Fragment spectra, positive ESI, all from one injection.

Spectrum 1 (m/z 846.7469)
55.0547=0.254 C4H7+
57.0703=0.364 C4H9+
67.0546=0.562 C5H7+
69.0702=0.608 C5H9+
71.0858=0.308 C5H11+
79.0543=0.143 C6H7+
81.0700=0.939 C6H9+
83.0856=0.589 C6H11+
85.1013=0.180 C6H13+
93.0698=0.287 C7H9+
95.0855=1.000 C7H11+
97.1012=0.396 C7H13+
107.0856=0.236 C8H11+
109.1013=0.495 C8H13+
111.1170=0.139 C8H15+
121.1014=0.489 C9H13+
123.1170=0.261 C9H15+
135.1170=0.427 C10H15+
137.1327=0.121 C10H17+
149.1326=0.174 C11H17+
237.2216=0.130 C16H29O+
547.4729=0.332 C35H63O4+
548.4748=0.156
549.4891=0.464 C35H65O4+
573.4911=0.121 C37H65O4+
575.5031=0.619 C37H67O4+
576.5074=0.193
577.5140=0.150
Call: Best ion formula, uncertain: C53H100NO6+. It comes off at 7.4 min.

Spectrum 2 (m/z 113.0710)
54.0343=0.167 C3H4N+ (loss of C2H5NO)
55.0548=0.027
56.0499=0.067 C3H6N+ (loss of C2H3NO)
58.0656=0.107 C3H8N+ (loss of C2HNO)
59.0370=0.032
60.0448=0.133 C2H6NO+ (loss of C3H3N)
68.0498=0.045 C4H6N+ (loss of CH3NO)
70.0528=0.121
70.0654=0.607 C4H8N+ (loss of HNCO)
71.0368=0.042
71.0606=0.219 C3H7N2+ (loss of C2H2O)
71.0687=0.052
72.0446=0.050 C3H6NO+ (loss of C2H3N)
72.0810=0.136
73.0762=0.025
79.0544=0.024
83.0605=1.000 C4H7N2+ (loss of CH2O)
84.0637=0.048
85.0761=0.099 C4H9N2+ (loss of CO)
89.0020=0.052
90.0006=0.028
95.0603=0.108 C5H7N2+ (loss of H2O)
96.0807=0.438
97.0760=0.164
97.0840=0.026
98.0071=0.038
113.0711=0.129 C5H9N2O+ precursor
Call: C5H9N2O+; most likely C5H8N2O as [M+H]+. No structure assigned. It comes off at 7.3 min.

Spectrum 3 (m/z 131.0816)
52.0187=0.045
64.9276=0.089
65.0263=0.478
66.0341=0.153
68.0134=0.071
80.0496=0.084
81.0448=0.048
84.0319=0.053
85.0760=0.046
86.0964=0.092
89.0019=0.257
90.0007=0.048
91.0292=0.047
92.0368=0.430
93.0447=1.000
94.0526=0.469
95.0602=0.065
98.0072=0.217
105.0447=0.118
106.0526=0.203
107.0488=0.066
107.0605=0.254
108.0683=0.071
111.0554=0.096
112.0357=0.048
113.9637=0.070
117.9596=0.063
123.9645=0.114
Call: Best ion formula, uncertain: C5H11N2O2+. It comes off at 7.3 min.

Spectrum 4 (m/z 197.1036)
59.0613=0.167 C2H7N2+
60.0452=0.166 C2H6NO+
69.0707=0.132 C5H9+
70.0660=0.151 C4H8N+
74.0967=0.587
83.0857=0.258 C6H11+
85.0760=0.446 C4H9N2+
95.0862=0.078
97.0768=0.084 C5H9N2+
100.0767=0.226 C5H10NO+ (loss of C3H3N3O)
109.0772=0.077 C6H9N2+ (loss of C2H4N2O2)
110.0714=0.812 C5H8N3+ (loss of C3H5NO2)
111.0917=0.322 C6H11N2+ (loss of C2H2N2O2)
112.0872=0.469 C5H10N3+ (loss of C3H3NO2)
113.0823=0.522 C4H9N4+ (loss of C4H4O2)
137.0825=0.836 C6H9N4+ (loss of C2H4O2)
138.0679=0.079
138.1044=0.231
151.0978=0.770 C7H11N4+ (loss of CH2O2)
153.1136=0.349 C7H13N4+ (loss of CO2)
155.0926=0.742 C6H11N4O+ (loss of C2H2O)
156.1749=0.334
158.0591=0.270
159.0681=0.077
171.0681=0.078
179.0929=1.000 C8H11N4O+ (loss of H2O)
179.1316=0.143
197.1063=0.208
Call: Best ion formula, uncertain: C8H13N4O2+. It comes off at 7.4 min.

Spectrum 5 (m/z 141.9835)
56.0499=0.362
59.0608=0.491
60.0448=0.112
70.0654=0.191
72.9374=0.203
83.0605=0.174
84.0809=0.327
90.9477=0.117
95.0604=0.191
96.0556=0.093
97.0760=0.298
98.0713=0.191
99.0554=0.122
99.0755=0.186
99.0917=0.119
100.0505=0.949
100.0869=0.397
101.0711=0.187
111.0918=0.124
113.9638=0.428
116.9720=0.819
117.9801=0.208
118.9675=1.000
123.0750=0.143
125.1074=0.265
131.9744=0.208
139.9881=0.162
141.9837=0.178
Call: Unassigned. It comes off at 7.3 min.

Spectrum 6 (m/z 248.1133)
95.0615=0.067 C5H7N2+
124.0873=0.228 C6H10N3+
137.0824=0.523 C6H9N4+
138.0870=0.020
161.0822=1.000 C8H9N4+ (loss of C3H5NO2)
162.0864=0.092
165.0796=0.076
179.0928=0.742 C8H11N4O+ (loss of C3H3NO)
180.0969=0.091
202.1125=0.051
207.0909=0.117
220.1193=0.305 C10H14N5O+ (loss of CO)
Call: Best ion formula, uncertain: C11H14N5O2+. It comes off at 7.3 min.

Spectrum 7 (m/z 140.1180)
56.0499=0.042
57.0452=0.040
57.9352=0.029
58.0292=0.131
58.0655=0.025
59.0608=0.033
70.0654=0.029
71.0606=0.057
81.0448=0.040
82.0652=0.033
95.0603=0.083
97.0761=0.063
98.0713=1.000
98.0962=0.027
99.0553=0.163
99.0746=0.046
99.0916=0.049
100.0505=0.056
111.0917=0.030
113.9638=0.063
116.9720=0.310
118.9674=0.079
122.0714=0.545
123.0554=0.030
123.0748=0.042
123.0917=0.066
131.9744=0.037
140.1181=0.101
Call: C7H14N3+; most likely C7H13N3 as [M+H]+. No structure assigned. It comes off at 7.3 min.

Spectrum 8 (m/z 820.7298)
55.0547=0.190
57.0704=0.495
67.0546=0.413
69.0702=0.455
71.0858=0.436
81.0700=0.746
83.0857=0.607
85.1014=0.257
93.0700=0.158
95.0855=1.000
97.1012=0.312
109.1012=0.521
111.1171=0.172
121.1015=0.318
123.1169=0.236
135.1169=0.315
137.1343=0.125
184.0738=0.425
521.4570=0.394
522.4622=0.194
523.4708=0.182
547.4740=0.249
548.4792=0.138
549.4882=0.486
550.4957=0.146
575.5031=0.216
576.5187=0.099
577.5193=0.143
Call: By mass alone: 135.1169 C10H15+, 123.1169 C9H15+, 121.1015 C9H13+, 111.1171 C8H15+, 109.1012 C8H13+, 97.1012 C7H13+, 95.0855 C7H11+, 93.0700 C7H9+, 85.1014 C6H13+, 83.0857 C6H11+, 81.0700 C6H9+, 71.0858 C5H11+, 69.0702 C5H9+, 67.0546 C5H7+, 57.0704 C4H9+, 55.0547 C4H7+. It comes off at 7.4 min.

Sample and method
Species: Mus musculus
Instrument: Q-Exactive
Study design: Mesenteric lymph node metabolites from male LDLR knockout mice on a high-fat diet, exposed either to room air or to IHH in a chamber for 4, 6 or 8 weeks. The design compares exposed mice with air controls.
Preparation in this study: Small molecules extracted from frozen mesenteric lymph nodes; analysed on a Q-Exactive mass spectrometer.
Sample: latitude and longitude as deposited: 32.84 N, 117.26 W; treatment: room air control; time: 4 weeks; medium: high-fat diet; genotype: LDLR knockout; material: mesenteric lymph node
Project: Mouse Mesenteric Lymph Node Metabolites
Repository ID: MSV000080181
